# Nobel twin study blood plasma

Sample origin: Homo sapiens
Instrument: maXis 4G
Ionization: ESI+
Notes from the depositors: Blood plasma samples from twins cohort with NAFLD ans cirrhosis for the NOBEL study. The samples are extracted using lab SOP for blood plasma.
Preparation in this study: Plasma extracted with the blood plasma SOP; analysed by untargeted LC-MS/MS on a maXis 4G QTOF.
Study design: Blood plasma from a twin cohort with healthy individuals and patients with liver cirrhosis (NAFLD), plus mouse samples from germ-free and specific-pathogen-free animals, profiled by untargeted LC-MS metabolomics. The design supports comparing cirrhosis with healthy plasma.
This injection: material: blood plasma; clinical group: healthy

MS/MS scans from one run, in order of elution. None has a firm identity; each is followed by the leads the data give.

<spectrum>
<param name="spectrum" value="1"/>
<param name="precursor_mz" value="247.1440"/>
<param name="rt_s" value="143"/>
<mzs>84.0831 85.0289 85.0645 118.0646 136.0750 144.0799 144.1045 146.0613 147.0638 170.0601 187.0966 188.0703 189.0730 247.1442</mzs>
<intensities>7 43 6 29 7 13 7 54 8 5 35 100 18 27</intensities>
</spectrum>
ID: Composition C14H19N2O2+; not identified further. This scan alone may not settle the call. Confidence 0.96.
Annotated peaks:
  85.0289 = C4H5O2+
  85.0645 = C5H9O+
  118.0646 = C8H8N+
  136.0750 = C8H10NO+
  144.0799 = C10H10N+
  170.0601 = C11H8NO+ (loss of C3H11NO)
  188.0703 = C11H10NO2+ (loss of C3H9N)
  247.1442 = C14H19N2O2+ precursor

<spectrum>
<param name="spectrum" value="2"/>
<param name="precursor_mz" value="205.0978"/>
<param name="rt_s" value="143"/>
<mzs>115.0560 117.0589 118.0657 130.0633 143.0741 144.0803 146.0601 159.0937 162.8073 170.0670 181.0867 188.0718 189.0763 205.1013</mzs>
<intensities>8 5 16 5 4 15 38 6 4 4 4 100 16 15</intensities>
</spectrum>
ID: Composition C11H13N2O2+; not identified further. This scan alone may not settle the call.

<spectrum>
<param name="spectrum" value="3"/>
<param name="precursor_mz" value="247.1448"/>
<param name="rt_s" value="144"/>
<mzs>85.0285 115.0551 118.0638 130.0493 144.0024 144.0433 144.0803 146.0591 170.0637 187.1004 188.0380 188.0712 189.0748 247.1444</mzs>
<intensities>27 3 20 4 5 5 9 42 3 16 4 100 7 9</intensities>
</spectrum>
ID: Composition C14H19N2O2+; not identified further. This scan alone may not settle the call. Confidence 0.94.
Annotated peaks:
  85.0285 = C4H5O2+
  144.0803 = C10H10N+
  146.0591 = C9H8NO+
  188.0712 = C11H10NO2+ (loss of C3H9N)
  247.1444 = C14H19N2O2+ precursor

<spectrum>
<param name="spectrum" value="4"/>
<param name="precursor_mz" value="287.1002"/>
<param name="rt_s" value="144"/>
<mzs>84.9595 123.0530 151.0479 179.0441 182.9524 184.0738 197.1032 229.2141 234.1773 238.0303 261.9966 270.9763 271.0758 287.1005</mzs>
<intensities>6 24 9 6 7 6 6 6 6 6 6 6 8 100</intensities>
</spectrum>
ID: Best ion formula, uncertain: C13H16N2NaO4+.

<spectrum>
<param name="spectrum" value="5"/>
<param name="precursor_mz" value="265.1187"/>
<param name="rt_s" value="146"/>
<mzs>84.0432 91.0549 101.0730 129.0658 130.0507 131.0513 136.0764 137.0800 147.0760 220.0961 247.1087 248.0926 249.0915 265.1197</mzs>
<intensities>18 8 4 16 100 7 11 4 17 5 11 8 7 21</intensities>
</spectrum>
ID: Tentatively Phenylacetylglutamine, NC(=O)CCC(NC(=O)Cc1ccccc1)C(=O)O (C13H16N2O4, [M+H]+). Class: Carboxylic acids and derivatives. This scan alone may not settle the call. Confidence 0.52.
Annotated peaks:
  91.0549 = C7H7+
  129.0658 = C5H9N2O2+
  130.0507 = C5H8NO3+
  136.0764 = C8H10NO+
  147.0760 = C5H11N2O3+
  220.0961 = C12H14NO3+ (loss of CH3NO)
  265.1197 = C13H17N2O4+ precursor
Candidates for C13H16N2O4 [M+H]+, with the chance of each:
  Phenylacetylglutamine, NC(=O)CCC(NC(=O)Cc1ccccc1)C(=O)O 0.52
  2-[3-[(2-phenylacetyl)amino]propanoylamino]acetic acid, O=C(O)CNC(=O)CCNC(=O)Cc1ccccc1 (in silico) 0.04
  something else 0.44

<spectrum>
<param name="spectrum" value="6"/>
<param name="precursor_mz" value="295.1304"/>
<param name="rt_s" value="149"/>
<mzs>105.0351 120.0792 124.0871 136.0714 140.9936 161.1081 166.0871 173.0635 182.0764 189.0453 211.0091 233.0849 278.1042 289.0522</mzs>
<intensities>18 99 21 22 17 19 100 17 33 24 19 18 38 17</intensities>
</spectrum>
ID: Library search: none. No confident formula. Mass differences fit NH3 to 278.1042, C5H7NO3 to 166.0871. By mass alone: 124.0871 C6H10N3+.

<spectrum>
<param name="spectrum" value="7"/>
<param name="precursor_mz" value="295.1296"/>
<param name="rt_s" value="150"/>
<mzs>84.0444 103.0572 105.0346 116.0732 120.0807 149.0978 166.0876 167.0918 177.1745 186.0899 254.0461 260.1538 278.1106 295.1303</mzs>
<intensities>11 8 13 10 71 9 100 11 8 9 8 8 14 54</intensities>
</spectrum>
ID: Composition C14H19N2O5+; not identified further.

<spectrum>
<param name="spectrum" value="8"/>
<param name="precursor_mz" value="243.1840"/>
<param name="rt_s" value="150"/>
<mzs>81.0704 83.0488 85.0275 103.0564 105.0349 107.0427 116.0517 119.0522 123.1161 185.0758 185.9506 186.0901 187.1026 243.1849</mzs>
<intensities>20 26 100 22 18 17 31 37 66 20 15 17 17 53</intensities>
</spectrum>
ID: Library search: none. No confident formula. By mass alone: 123.1161 C9H15+, 81.0704 C6H9+.

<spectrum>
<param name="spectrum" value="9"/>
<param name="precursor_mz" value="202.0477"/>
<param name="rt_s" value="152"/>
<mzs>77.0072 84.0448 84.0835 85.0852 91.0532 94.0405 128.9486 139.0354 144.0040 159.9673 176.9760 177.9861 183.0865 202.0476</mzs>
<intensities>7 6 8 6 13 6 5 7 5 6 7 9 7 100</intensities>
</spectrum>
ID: Composition C9H9NNaO3+; not identified further. This ion alone may not settle the call.

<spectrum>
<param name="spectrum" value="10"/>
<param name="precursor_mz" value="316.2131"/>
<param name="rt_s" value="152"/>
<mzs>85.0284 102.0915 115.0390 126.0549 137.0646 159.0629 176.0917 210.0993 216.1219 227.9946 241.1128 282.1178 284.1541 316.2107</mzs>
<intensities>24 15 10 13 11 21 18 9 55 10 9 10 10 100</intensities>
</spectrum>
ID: Best ion formula, uncertain: C16H30NO5+. This scan alone may not settle the call.

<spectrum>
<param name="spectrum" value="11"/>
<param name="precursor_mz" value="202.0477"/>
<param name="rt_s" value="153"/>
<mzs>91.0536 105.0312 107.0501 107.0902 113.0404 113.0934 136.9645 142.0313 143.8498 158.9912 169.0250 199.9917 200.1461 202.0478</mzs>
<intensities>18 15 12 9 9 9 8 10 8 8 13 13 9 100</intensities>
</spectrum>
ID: Composition C9H9NNaO3+; not identified further. This ion alone may not settle the call.

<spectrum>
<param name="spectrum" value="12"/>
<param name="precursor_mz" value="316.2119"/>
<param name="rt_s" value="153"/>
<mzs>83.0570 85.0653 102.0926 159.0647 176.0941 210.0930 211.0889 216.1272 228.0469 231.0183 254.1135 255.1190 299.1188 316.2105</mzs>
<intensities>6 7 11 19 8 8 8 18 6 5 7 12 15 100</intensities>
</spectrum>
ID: Best ion formula, uncertain: C16H30NO5+.

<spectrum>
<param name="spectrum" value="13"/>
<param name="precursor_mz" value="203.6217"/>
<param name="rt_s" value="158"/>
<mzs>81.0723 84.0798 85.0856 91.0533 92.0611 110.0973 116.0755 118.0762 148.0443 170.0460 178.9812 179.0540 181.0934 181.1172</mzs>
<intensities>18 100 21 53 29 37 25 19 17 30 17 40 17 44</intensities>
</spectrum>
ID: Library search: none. No confident formula.

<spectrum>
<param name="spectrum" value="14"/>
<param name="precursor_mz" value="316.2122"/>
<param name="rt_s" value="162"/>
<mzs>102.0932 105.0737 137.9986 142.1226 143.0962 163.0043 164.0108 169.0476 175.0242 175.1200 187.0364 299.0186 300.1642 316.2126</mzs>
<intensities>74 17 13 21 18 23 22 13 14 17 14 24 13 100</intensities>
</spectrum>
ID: Best ion formula, uncertain: C16H30NO5+. This scan alone may not settle the call. Some main peaks are unassigned, so the spectrum may be mixed.

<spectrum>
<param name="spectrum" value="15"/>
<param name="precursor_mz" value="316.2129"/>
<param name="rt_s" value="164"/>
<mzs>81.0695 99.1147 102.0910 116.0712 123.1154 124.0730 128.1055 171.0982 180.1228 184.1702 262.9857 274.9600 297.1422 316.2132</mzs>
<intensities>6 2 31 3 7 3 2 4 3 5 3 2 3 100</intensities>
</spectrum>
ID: Best ion formula, uncertain: C16H30NO5+. This scan alone may not settle the call. Confidence 0.76.
Annotated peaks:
  81.0695 = C6H9+
  102.0910 = C5H12NO+
  116.0712 = C5H10NO2+
  180.1228 = C7H18NO4+
  184.1702 = C11H22NO+
  316.2132 = C16H30NO5+ precursor
Candidates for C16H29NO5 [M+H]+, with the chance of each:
  COC(=O)CCC(=O)OCCN1C(C)(C)CC(O)CC1(C)C 0.28
  COC(=O)CCC(=O)OCCN1C(C)(C)CCC(O)C1(C)C 0.04
  something else 0.68

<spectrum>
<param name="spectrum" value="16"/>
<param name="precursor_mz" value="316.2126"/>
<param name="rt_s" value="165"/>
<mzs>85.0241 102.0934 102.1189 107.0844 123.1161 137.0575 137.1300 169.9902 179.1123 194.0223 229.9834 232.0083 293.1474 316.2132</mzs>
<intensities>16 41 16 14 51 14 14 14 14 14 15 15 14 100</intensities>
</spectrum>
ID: Best ion formula, uncertain: C16H30NO5+. This scan alone may not settle the call. Some main peaks are unassigned, so the spectrum may be mixed.

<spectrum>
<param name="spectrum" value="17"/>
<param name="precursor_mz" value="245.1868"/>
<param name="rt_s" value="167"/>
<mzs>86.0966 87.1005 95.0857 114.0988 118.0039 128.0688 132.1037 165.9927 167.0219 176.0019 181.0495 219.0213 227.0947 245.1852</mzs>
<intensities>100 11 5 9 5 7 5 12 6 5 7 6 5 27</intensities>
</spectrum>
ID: C12H25N2O3+; most likely C12H24N2O3 as [M+H]+. No structure assigned. Confidence 0.84.
Annotated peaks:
  86.0966 = C5H12N+
  95.0857 = C7H11+
  245.1852 = C12H25N2O3+ precursor
Candidates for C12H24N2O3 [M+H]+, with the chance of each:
  Leucylleucine, CC(C)CC(N)C(=O)NC(CC(C)C)C(=O)O 0.26
  H-Leu-Ile-OH, CCC(C)C(NC(=O)C(N)CC(C)C)C(=O)O 0.07
  something else 0.67

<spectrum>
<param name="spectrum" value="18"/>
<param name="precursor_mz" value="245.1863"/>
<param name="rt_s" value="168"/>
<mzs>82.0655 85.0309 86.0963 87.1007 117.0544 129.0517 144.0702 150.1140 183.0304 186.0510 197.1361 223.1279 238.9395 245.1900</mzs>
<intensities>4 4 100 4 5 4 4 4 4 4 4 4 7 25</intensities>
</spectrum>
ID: Tentatively Leucylleucine, CC(C)CC(N)C(=O)NC(CC(C)C)C(=O)O or a related isomer (C12H24N2O3, [M+H]+). Class: Carboxylic acids and derivatives. Confidence 0.56.
Annotated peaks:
  86.0963 = C5H12N+
  117.0544 = C5H9O3+
Candidates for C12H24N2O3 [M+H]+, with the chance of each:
  Leucylleucine, CC(C)CC(N)C(=O)NC(CC(C)C)C(=O)O 0.10
  H-Leu-Ile-OH, CCC(C)C(NC(=O)C(N)CC(C)C)C(=O)O 0.08
  H-Ile-Leu-OH, CCC(C)C(N)C(=O)NC(CC(C)C)C(=O)O 0.04
  something else 0.78

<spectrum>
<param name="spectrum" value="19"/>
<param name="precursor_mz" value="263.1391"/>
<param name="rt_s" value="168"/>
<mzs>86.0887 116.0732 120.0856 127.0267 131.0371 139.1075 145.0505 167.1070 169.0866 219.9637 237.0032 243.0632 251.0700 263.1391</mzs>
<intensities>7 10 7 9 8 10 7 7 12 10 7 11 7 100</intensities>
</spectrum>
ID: Best ion formula, uncertain: C14H19N2O3+.

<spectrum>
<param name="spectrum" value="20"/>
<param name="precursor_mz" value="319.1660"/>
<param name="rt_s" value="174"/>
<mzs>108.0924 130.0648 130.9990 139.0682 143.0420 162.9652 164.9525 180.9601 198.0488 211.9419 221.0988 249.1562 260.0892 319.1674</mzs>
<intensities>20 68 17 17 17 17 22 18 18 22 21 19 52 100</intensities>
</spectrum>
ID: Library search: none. No confident formula. By mass alone: 130.0648 C9H8N+. Often a marker: 130.0648 (indole methylene); isomers are possible.

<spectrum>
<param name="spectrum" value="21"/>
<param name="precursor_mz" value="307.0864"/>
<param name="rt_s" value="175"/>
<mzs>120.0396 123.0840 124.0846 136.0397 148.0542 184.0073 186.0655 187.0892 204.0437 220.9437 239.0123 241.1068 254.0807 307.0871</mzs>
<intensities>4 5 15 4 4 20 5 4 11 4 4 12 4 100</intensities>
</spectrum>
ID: C13H15N4O3S+; most likely C13H14N4O3S as [M+H]+. No structure assigned.

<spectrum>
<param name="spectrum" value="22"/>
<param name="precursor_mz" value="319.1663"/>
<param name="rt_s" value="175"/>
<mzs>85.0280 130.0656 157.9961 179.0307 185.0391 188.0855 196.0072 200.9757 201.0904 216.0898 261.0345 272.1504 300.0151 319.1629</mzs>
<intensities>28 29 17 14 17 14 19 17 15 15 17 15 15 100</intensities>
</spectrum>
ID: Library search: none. No confident formula. By mass alone: 130.0656 C9H8N+, 85.0280 C4H5O2+. Often a marker: 130.0656 (indole methylene); isomers are possible.

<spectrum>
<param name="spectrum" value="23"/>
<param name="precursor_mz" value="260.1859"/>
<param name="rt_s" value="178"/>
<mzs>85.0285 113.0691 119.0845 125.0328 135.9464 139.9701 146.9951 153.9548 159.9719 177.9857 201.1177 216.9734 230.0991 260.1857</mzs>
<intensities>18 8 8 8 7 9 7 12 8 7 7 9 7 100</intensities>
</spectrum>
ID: Best ion formula, uncertain: C13H26NO4+.

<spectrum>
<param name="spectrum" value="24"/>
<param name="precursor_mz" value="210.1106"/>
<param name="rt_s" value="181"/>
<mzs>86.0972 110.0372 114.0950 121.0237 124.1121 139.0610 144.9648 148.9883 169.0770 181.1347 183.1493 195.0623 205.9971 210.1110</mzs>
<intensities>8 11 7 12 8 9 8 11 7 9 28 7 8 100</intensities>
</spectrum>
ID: Best ion formula, uncertain: C9H17NNaO3+. This ion alone may not settle the call.

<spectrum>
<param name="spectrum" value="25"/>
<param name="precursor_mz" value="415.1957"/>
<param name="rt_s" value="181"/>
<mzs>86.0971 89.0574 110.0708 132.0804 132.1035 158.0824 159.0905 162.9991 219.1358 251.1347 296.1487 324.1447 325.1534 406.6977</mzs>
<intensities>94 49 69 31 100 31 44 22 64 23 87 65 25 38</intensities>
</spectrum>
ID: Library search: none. No confident formula. By mass alone: 132.0804 C9H10N+, 110.0708 C5H8N3+. Often a marker: 110.0708 (histidine immonium); isomers are possible.

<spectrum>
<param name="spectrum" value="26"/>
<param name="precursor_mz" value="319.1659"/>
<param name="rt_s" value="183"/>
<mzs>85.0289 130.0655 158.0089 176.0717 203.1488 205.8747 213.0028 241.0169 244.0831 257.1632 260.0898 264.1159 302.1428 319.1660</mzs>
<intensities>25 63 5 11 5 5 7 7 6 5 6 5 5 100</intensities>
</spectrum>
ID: Best ion formula, uncertain: C17H23N2O4+. Confidence 0.55.
Annotated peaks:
  85.0289 = C4H5O2+
  130.0655 = C9H8N+
  319.1660 = C17H23N2O4+ precursor
Candidates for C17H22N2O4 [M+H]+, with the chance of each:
  C[N+](C)(C)CC(CC(=O)[O-])OC(=O)Cc1c[nH]c2ccccc12 0.14
  something else 0.86

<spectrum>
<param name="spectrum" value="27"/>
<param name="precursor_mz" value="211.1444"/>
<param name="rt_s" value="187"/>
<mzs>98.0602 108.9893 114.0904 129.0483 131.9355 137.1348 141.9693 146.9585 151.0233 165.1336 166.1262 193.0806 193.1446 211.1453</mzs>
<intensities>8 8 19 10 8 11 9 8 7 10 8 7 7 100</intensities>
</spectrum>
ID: C11H19N2O2+; most likely C11H18N2O2 as [M+H]+. No structure assigned.

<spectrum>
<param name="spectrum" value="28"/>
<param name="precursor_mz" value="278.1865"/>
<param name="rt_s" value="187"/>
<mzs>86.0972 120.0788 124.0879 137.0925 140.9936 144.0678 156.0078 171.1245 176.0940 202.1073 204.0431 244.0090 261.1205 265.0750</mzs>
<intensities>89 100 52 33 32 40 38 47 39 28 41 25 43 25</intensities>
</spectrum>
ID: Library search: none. No confident formula.

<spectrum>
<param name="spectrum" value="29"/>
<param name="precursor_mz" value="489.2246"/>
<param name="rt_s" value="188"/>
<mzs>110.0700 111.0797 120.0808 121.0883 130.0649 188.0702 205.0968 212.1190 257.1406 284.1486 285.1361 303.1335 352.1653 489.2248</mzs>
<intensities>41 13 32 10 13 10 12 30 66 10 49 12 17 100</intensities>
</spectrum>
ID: C26H29N6O4+; most likely C26H28N6O4 as [M+H]+. No structure assigned. Confidence 0.72.
Annotated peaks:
  111.0797 = C7H11O+
  120.0808 = C8H10N+
  121.0883 = C8H11N+•
  130.0649 = C9H8N+
  188.0702 = C11H10NO2+
  205.0968 = C11H13N2O2+
  212.1190 = C13H14N3+
  257.1406 = C16H19NO2+•
  284.1486 = C12H20N4O4+•
  285.1361 = C17H19NO3+•
  303.1335 = C16H19N2O4+
  352.1653 = C20H22N3O3+
  489.2248 = C26H29N6O4+ precursor
Candidates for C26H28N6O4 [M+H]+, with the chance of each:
  NC(Cc1cnc[nH]1)C(=O)NC(Cc1ccccc1)C(=O)NC(Cc1c[nH]c2ccccc12)C(=O)O 0.32
  NC(Cc1ccccc1)C(=O)NC(Cc1cnc[nH]1)C(=O)NC(Cc1c[nH]c2ccccc12)C(=O)O 0.29
  NC(Cc1c[nH]c2ccccc12)C(=O)NC(Cc1cnc[nH]1)C(=O)NC(Cc1ccccc1)C(=O)O 0.03
  something else 0.36
